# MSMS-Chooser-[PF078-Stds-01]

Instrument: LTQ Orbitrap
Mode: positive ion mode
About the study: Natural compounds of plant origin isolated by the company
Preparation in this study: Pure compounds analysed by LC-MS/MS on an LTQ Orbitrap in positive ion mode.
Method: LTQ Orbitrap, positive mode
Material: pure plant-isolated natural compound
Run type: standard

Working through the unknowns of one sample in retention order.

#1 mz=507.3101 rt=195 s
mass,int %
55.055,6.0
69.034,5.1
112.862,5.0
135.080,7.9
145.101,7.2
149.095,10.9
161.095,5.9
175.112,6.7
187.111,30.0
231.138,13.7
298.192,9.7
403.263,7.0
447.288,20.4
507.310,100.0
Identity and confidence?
Neutral losses: C2H4O2 to 447.288. Tentative composition C32H43O5+.
Structure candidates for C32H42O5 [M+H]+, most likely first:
7% CC(=O)OCC1(C2=CC(=O)C3=CCCC(C)C3(C)C2)CCC(CO)C2=C1C(=O)C1=CCCC(C)C1(C)C2 (in silico)
3% CCOC(C)OC1CC(OC(=O)c2ccccc2)C2(C)CCC3c4ccc(OC)cc4CC(C)C3C12C
90% not listed

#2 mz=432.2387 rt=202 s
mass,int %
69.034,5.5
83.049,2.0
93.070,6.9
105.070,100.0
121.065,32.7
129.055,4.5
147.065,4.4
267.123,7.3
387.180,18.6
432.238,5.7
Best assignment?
Neutral losses: C2H7N to 387.180. Fragment formulas: 387.180 C22H27O6+, 267.123 C14H19O5+, 121.065 C8H9O+, 105.070 C8H9+, 93.070 C7H9+, 69.034 C4H5O+. Tentative composition C24H34NO6+.

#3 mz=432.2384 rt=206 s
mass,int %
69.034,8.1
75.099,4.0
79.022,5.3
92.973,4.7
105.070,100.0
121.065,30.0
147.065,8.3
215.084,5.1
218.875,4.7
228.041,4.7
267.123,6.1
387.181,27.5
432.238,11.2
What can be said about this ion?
Neutral losses: C2H7N to 387.181. Fragments: 387.181 C22H27O6+, 267.123 C14H19O5+, 147.065 C6H11O4+, 121.065 C8H9O+, 105.070 C8H9+, 69.034 C4H5O+. Tentative composition C24H34NO6+.

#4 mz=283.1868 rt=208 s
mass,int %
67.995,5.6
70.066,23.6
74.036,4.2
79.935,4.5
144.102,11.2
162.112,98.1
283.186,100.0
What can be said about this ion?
Main product ions: 162.112 C7H16NO3+, 144.102 C7H14NO2+, 70.066 C4H8N+. [M+H]+ of C11H26N2O6, probably Bis-tris propane, OCC(CO)(CO)NCCCNC(CO)(CO)CO. Class: Organonitrogen compounds.
Structure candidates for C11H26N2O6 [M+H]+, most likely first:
73% Bis-tris propane, OCC(CO)(CO)NCCCNC(CO)(CO)CO
27% not listed

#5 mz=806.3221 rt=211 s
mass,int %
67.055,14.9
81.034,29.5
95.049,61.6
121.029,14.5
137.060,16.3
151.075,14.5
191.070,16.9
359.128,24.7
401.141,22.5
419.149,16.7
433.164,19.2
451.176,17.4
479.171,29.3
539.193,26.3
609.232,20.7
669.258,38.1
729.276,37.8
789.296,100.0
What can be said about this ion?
Neutral losses: NH3 to 789.296. Fragment formulas: 789.296 C39H49O17+, 729.276 C37H45O15+, 95.049 C6H7O+. Tentative composition C39H52NO17+.

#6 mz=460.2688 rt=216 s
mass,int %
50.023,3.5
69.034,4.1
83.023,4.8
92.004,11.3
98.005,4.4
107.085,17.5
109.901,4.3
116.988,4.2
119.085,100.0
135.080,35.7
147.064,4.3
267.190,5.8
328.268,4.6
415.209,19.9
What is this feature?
Neutral losses: C2H7N to 415.209. By mass alone: 119.085 C9H11+, 107.085 C8H11+.

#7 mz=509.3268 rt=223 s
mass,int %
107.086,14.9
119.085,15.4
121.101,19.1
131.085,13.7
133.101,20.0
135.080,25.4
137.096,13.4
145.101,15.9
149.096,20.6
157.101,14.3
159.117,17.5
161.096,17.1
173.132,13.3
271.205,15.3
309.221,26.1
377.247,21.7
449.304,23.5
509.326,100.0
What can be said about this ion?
Neutral losses: C2H4O2 to 449.304. Tentative composition C32H45O5+.

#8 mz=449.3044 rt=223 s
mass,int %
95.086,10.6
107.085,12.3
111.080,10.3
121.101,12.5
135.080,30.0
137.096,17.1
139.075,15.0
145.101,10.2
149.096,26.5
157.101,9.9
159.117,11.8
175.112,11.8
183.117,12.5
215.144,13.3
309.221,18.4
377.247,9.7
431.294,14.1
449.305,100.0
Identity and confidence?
Neutral losses: H2O to 431.294. Tentative composition C30H41O3+.

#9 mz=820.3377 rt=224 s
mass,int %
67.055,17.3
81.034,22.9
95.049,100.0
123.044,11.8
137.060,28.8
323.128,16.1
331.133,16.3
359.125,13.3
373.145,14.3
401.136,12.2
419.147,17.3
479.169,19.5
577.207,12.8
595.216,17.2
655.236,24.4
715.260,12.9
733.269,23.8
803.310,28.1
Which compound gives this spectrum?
Neutral losses: NH3 to 803.310. By mass alone: 81.034 C5H5O+, 67.055 C5H7+.

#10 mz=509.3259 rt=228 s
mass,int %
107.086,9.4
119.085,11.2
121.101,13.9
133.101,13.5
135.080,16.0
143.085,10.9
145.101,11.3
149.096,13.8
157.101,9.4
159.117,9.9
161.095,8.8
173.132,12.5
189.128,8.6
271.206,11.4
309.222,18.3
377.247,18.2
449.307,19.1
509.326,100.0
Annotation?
Neutral losses: C2H4O2 to 449.307. Tentative composition C32H45O5+.

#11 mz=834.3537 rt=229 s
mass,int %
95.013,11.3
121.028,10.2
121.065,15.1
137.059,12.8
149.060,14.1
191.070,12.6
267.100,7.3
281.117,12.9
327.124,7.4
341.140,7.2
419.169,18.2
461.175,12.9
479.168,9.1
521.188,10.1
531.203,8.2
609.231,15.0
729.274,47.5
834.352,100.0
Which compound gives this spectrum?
By mass alone: 95.013 C5H3O2+.

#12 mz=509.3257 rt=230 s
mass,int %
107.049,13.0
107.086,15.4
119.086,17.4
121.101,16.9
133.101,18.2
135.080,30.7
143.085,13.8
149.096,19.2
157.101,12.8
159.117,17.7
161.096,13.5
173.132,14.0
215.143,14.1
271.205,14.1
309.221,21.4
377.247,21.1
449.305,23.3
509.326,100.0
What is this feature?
Neutral losses: C2H4O2 to 449.305. Assigned ions: 449.305 C30H41O3+, 377.247 C26H33O2+, 309.221 C22H29O+, 149.096 C10H13O+, 135.080 C9H11O+, 133.101 C10H13+. Tentative composition C32H45O5+.

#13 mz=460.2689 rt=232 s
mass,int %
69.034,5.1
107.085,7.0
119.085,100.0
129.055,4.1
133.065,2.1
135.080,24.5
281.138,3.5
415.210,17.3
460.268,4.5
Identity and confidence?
Neutral losses: C2H7N to 415.210. By mass alone: 119.085 C9H11+, 107.085 C8H11+, 69.034 C4H5O+. Tentative formulas, best first: C26H38NO6+ (score 0.59, explains 93%).

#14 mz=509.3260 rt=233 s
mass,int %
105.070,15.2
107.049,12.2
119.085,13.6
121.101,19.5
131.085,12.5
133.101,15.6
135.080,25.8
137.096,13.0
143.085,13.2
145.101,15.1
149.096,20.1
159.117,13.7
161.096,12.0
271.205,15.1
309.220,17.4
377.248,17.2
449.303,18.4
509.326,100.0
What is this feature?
Neutral losses: C2H4O2 to 449.303. Tentative composition C32H45O5+.

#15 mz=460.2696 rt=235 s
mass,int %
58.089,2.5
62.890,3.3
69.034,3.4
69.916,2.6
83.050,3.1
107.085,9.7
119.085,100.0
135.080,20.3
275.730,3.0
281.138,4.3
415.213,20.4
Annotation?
Neutral losses: C2H7N to 415.213. By mass alone: 119.085 C9H11+, 107.085 C8H11+. Tentative formulas, best first: C26H38NO6+ (score 0.51, explains 81%). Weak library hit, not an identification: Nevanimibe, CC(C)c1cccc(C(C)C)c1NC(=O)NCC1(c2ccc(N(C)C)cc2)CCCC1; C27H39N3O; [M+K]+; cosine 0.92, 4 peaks.

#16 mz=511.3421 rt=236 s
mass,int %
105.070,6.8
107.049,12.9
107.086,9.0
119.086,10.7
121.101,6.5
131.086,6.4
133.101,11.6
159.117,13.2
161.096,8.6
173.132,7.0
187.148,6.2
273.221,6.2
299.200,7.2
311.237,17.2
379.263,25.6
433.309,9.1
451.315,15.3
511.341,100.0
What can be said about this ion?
By mass alone: 173.132 C13H17+, 159.117 C12H15+, 133.101 C10H13+, 131.086 C10H11+, 121.101 C9H13+, 119.086 C9H11+, 107.086 C8H11+, 105.070 C8H9+.

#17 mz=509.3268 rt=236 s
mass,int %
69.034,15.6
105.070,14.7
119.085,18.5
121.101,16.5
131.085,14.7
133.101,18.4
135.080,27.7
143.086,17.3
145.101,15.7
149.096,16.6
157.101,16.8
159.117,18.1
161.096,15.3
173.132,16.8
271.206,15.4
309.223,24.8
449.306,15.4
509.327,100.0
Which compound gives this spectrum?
Neutral losses: C2H4O2 to 449.306. Tentative composition C32H45O5+.

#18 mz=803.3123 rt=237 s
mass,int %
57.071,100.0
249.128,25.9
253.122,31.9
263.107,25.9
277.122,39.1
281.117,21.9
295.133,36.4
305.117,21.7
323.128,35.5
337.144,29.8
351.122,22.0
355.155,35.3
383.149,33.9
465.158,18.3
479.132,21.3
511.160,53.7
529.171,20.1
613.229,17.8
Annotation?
By mass alone: 57.071 C4H9+.

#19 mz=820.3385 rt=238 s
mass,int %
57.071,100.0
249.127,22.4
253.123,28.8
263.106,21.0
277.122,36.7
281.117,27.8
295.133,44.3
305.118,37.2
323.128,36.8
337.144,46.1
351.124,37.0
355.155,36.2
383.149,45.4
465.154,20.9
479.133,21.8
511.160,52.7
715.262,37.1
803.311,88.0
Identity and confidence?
Neutral losses: NH3 to 803.311. By mass alone: 57.071 C4H9+.

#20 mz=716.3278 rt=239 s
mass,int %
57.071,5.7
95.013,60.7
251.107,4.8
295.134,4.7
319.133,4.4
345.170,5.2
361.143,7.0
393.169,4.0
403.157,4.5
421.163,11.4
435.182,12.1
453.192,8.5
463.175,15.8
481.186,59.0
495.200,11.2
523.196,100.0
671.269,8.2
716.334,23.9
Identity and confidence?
Tentatively COC(=O)CC1C2(C)CC34OC5(C)OC67C(CC(=O)OC6C3(OC(=O)C(C)C)C2OC(=O)C(C)C)C(C)(C(=O)c2ccoc2)CCC7(O5)C14C or a related isomer (C37H46O13, [M+NH4]+). Class: Prenol lipids.
Structure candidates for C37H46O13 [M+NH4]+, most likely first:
18% COC(=O)CC1C2(C)CC34OC5(C)OC67C(CC(=O)OC6C3(OC(=O)C(C)C)C2OC(=O)C(C)C)C(C)(C(=O)c2ccoc2)CCC7(O5)C14C
11% COC(=O)CC12C(C)C34CCC(C)(C(=O)c5ccoc5)C5CC(=O)OC6C53OC(C)(O4)OC13CC2(C)C(OC(=O)C(C)C)C63OC(=O)C(C)C
71% not listed

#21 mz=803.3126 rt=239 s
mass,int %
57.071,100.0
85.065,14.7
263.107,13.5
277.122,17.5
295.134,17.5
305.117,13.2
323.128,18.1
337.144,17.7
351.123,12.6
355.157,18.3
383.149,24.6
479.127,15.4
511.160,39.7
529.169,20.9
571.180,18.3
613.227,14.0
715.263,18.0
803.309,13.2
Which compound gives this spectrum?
By mass alone: 85.065 C5H9O+, 57.071 C4H9+.

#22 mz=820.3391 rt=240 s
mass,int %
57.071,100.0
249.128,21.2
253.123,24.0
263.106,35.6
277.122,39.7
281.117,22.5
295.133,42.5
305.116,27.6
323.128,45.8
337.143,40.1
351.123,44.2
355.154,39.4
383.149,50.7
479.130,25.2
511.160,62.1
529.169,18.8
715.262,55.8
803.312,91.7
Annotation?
Neutral losses: NH3 to 803.312. By mass alone: 57.071 C4H9+.

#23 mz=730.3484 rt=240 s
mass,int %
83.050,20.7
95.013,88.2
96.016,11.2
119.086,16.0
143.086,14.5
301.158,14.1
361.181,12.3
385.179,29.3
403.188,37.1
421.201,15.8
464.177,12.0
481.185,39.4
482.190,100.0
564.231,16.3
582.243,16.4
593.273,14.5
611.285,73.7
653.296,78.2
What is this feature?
By mass alone: 143.086 C11H11+, 119.086 C9H11+, 95.013 C5H3O2+, 83.050 C5H7O+.

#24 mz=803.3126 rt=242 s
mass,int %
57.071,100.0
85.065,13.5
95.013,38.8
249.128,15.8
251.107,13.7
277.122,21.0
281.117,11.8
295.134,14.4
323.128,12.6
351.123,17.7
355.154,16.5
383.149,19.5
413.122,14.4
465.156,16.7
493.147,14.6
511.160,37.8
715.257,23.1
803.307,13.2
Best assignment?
By mass alone: 95.013 C5H3O2+, 85.065 C5H9O+, 57.071 C4H9+.

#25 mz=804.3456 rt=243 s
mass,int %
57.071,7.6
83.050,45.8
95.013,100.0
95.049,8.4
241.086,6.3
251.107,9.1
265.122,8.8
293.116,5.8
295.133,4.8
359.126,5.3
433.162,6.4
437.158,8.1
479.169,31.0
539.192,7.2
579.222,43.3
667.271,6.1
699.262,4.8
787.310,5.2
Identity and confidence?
By mass alone: 95.049 C6H7O+, 95.013 C5H3O2+, 83.050 C5H7O+, 57.071 C4H9+.
